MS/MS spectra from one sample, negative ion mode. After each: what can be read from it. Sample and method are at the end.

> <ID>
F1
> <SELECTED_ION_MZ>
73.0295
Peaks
44.998 : 55 <CHO2->, 48.461 : 10, 52.765 : 12, 54.775 : 12, 65.382 : 12, 73.030 : 999 <C3H5O2- (precursor)>
Call: Ion formula C3H5O2-; adduct and structure open. A better scan would help confirm this. Confidence 0.98. Retention time: 4.5 min. Energy setting: 77.
Ranked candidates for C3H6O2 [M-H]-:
- propionate, CCC(=O)O, p=10%
- Hydroxyacetone, CC(=O)CO, p=3%
- other, p=87%

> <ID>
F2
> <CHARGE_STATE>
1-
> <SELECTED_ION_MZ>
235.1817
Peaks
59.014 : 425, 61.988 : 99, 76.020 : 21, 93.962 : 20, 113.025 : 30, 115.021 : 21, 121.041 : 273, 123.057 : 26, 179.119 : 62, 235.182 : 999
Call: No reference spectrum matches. Formula: undetermined. Mass differences fit C4H8 to 179.119. Small ions: 123.057 C6H7N2O-. Retention time: 4.7 min. Energy setting: 77.

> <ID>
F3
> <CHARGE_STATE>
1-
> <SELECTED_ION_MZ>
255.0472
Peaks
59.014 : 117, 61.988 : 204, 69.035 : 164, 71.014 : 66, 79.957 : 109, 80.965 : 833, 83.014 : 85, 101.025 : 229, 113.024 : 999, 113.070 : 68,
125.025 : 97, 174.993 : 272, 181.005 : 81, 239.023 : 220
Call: Likely magnesium adduct ion: MgC8H11N2O6-. Confidence 0.51. The spectrum may be mixed. Retention time: 4.6 min. Energy setting: 77.

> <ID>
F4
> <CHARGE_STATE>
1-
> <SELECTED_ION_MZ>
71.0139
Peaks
41.003 : 222 <C2HO->, 42.981 : 25, 43.019 : 70 <C2H3O->, 44.998 : 28 <CHO2->, 45.283 : 24, 53.003 : 24 <C3HO->, 55.913 : 24, 57.716 : 24, 60.665 : 23, 62.143 : 25,
62.868 : 21, 68.585 : 27, 71.014 : 999 <C3H3O2- (precursor)>
Call: Ion formula C3H3O2-; adduct and structure open. Possibly formed in the source. Confidence 0.99. Retention time: 4.5 min. Energy setting: 77.

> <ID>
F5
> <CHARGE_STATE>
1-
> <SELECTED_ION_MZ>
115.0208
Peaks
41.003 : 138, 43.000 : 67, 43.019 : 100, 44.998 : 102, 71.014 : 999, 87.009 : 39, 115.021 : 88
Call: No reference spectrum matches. Formula: undetermined. Small ions: 43.019 C2H3O-, 41.003 C2HO-. The spectrum may be mixed. Retention time: 4.4 min. Energy setting: 77.

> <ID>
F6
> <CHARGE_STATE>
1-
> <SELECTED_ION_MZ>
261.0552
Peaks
61.988 : 270, 74.025 : 699 <C2H4NO2->, 82.030 : 226 <C4H4NO->, 87.057 : 363 <C3H7N2O->, 96.045 : 194 <C5H6NO->, 97.041 : 295 <C4H5N2O->, 99.057 : 392 <C4H7N2O->, 112.041 : 285 <C5H6NO2->, 113.036 : 258 <C4H5N2O2->, 125.875 : 999,
127.051 : 231 <C5H7N2O2->, 140.072 : 588 <C7H10NO2->, 155.083 : 756 <C7H11N2O2->, 161.852 : 247, 165.067 : 513 <C8H9N2O2->, 183.078 : 658 <C8H11N2O3->, 201.026 : 392, 227.067 : 622 <C9H11N2O5->
Call: Ion formula C9H13N2O5S-; adduct and structure open. Likely class: Carboxylic acids and derivatives. Confidence 1.00. Retention time: 4.5 min. Energy setting: 77.

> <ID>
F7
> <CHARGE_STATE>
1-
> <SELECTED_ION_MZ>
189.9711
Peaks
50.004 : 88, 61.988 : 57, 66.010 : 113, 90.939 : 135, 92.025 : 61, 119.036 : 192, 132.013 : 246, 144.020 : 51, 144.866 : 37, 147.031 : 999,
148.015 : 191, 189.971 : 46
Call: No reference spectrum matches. Formula: undetermined. The spectrum may be mixed. Retention time: 4.6 min. Energy setting: 77.

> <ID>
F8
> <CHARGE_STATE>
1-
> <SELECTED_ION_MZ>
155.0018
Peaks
41.999 : 170, 44.981 : 41 <CHS->, 46.938 : 42, 55.899 : 39, 59.014 : 999 <C2H3O2->, 101.991 : 48, 111.020 : 738, 123.074 : 43, 143.814 : 46
Call: Tentative composition C3H7O5S-. A better scan would help confirm this. Confidence 0.72. Retention time: 4.5 min. Energy setting: 77.

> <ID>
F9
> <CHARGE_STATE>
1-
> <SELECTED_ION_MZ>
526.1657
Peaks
61.988 : 33, 71.991 : 85 <C2H2NS->, 74.007 : 999 <C2H4NS->, 114.067 : 53 <C4H8N3O->, 117.035 : 76 <C8H5O->, 117.997 : 94 <C3H4NO2S->, 127.088 : 237 <C6H11N2O->, 158.061 : 298 <C10H8NO->, 168.114 : 59 <C8H14N3O->, 174.056 : 64 <C10H8NO2->,
192.049 : 619 <C10H10NOS->, 208.044 : 30, 232.109 : 63 <C12H14N3O2->, 236.039 : 240 <C11H10NO3S->, 245.129 : 73 <C14H17N2O2->, 255.114 : 73 <C15H15N2O2->, 289.120 : 38
Call: Likely formula C26H29N3O7S ([M-H]-, ion C26H28N3O7S-). Confidence 0.76. Retention time: 4.7 min. Energy setting: 77.

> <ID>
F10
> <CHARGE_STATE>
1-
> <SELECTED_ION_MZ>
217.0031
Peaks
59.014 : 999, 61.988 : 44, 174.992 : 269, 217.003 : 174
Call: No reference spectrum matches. Ranked ion formulas (unconfirmed): C4H11O6P2- (score 0.11, explains 54%). Mass differences fit C2H2O to 174.992. Small ions: 59.014 C2H3O2-. Retention time: 4.8 min. Energy setting: 77.

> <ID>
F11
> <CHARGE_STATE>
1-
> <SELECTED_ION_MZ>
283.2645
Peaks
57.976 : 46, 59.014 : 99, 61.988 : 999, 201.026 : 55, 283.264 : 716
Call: Tentative composition C18H35O2-. Some main peaks are unassigned, so the spectrum may be mixed. Retention time: 4.6 min. Energy setting: 77.

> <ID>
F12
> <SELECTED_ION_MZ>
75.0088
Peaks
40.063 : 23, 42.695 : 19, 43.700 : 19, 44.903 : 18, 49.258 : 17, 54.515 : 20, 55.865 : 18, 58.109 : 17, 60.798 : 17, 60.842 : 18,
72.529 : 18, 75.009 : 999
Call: Ion formula C2H3O3-; adduct and structure open. A better scan would help confirm this. Retention time: 4.8 min. Energy setting: 77.

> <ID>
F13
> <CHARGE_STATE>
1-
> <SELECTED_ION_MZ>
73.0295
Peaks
44.998 : 53 <CHO2->, 63.576 : 11, 69.190 : 11, 73.030 : 999 <C3H5O2- (precursor)>
Call: Ion formula C3H5O2-; adduct and structure open. A better scan would help confirm this. Confidence 0.98. Retention time: 4.7 min. Energy setting: 77.
Ranked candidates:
- propionate, CCC(=O)O as [M-H]-, p=10%
- Hydroxyacetone, CC(=O)CO as [M-H]-, p=5%
- Glycerol, OCC(O)CO as [M-H-H2O]-, p=3%
- Methyl acetate, COC(C)=O as [M-H]-, p=3%
- other, p=79%

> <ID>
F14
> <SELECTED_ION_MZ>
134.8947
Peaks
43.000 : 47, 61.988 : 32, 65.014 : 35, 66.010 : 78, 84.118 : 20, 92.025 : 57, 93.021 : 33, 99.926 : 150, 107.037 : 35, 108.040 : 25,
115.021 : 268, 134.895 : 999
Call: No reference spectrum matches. Formula: undetermined. The spectrum may be mixed. Retention time: 4.5 min. Energy setting: 77.

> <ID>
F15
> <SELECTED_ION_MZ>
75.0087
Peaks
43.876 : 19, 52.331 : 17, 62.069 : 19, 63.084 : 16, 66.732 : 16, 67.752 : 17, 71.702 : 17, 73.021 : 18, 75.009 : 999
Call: Ion formula C2H3O3-; adduct and structure open. Retention time: 4.6 min. Energy setting: 77.

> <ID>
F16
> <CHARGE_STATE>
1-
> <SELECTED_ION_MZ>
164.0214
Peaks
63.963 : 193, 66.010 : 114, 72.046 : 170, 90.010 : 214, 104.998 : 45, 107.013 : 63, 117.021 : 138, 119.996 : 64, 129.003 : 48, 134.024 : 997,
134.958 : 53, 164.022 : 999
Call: Ion formula C5H2N5O2-; adduct and structure open. Retention time: 4.6 min. Energy setting: 77.

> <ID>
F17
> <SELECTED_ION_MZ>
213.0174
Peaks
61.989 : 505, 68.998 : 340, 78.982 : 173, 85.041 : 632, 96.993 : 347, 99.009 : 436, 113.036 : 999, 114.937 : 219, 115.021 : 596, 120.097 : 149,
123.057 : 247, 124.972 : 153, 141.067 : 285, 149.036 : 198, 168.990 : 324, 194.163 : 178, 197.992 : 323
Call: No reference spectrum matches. Formula: undetermined. Small ions: 99.009 C4H3O3-, 85.041 C3H5N2O-. The spectrum may be mixed. Retention time: 4.5 min. Energy setting: 77.

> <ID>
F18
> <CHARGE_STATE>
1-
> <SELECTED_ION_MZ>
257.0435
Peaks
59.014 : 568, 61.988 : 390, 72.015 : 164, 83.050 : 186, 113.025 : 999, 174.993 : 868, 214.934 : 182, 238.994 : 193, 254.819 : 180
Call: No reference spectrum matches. Formula: undetermined. Small ions: 113.025 C5H5O3-, 59.014 C2H3O2-. Retention time: 4.7 min. Energy setting: 77.

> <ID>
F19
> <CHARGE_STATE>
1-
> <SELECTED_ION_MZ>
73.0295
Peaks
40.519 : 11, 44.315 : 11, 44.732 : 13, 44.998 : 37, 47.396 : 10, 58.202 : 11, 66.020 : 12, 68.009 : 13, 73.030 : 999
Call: Ion formula C3H5O2-; adduct and structure open. Retention time: 4.6 min. Energy setting: 77.

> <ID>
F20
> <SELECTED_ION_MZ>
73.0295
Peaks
44.019 : 11, 44.998 : 56 <CHO2->, 68.649 : 12, 73.030 : 999 <C3H5O2- (precursor)>
Call: Ion formula C3H5O2-; adduct and structure open. A better scan would help confirm this. Confidence 0.98. Retention time: 4.7 min. Energy setting: 77.
Ranked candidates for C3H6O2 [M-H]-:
- propionate, CCC(=O)O, p=9%
- Hydroxyacetone, CC(=O)CO, p=4%
- other, p=87%

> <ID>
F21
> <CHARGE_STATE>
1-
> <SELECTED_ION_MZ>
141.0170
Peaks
59.014 : 999 <C2H3O2->
Call: Likely formula C4H8O4 ([M+Na-2H]-, ion C4H6NaO4-). This ion alone may not settle the call. Confidence 0.91. Retention time: 4.8 min. Energy setting: 77.

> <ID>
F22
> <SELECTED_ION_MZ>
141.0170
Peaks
59.014 : 999 <C2H3O2->
Call: Likely formula C4H8O4 ([M+Na-2H]-, ion C4H6NaO4-). This ion alone may not settle the call. Confidence 0.91. Retention time: 4.6 min. Energy setting: 77.

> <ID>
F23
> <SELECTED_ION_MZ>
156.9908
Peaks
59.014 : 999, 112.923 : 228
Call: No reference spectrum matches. Formula: undetermined. Mass differences fit H3PO4 to 59.014. Small ions: 59.014 C2H3O2-. The spectrum may be mixed. Retention time: 4.7 min. Energy setting: 77.

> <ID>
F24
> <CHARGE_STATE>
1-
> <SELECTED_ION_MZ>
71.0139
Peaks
41.003 : 221 <C2HO->, 42.247 : 41, 44.761 : 44, 51.818 : 50, 71.014 : 999 <C3H3O2- (precursor)>
Call: Ion formula C3H3O2-; adduct and structure open. A better scan would help confirm this. Confidence 0.98. Retention time: 4.7 min. Energy setting: 77.
Ranked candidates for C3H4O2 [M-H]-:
- Acrylic acid, C=CC(=O)O, p=10%
- other, p=90%

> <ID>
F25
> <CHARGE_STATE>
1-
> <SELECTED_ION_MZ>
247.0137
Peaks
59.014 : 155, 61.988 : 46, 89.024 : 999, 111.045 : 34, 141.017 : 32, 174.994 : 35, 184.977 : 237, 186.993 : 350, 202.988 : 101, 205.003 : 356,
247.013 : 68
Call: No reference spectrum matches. Ranked ion formulas (unconfirmed): C5H13O7P2- (score 0.58, explains 72%). Top candidate: [M-H]- of C5H14O7P2. Under C5H13O7P2-: fragments: 205.003 C3H11O6P2-, 202.988 C3H9O6P2-, 186.993 C3H9O5P2-, 184.977 C3H7O5P2-, 89.024 C3H5O3-, 59.014 C2H3O2-. Mass differences fit C2H2O to 205.003, C2H4O2 to 186.993. Retention time: 4.5 min. Energy setting: 77.

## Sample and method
Organism or sample type: Mus musculus
Acquired on: Thermo orbitrap exploris 240
Study design: Differentiated mouse brown adipocytes, control (empty vector) and MBC knockout, were traced with 13C-labelled branched-chain amino acids (Leu, Ile, Val) to follow carbon flux. Cells were collected at 2, 6 and 24 h after switching to the tracer medium, with unlabeled control cells.
Material: differentiated brown adipocytes
Time: 2 h
Treatment: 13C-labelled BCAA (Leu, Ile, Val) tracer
Genotype: MBC knockout
Run details: chromatography: HILIC; ACQUITY UPLC BEH Amide (100 × 2.1mm, 1.7um)
Data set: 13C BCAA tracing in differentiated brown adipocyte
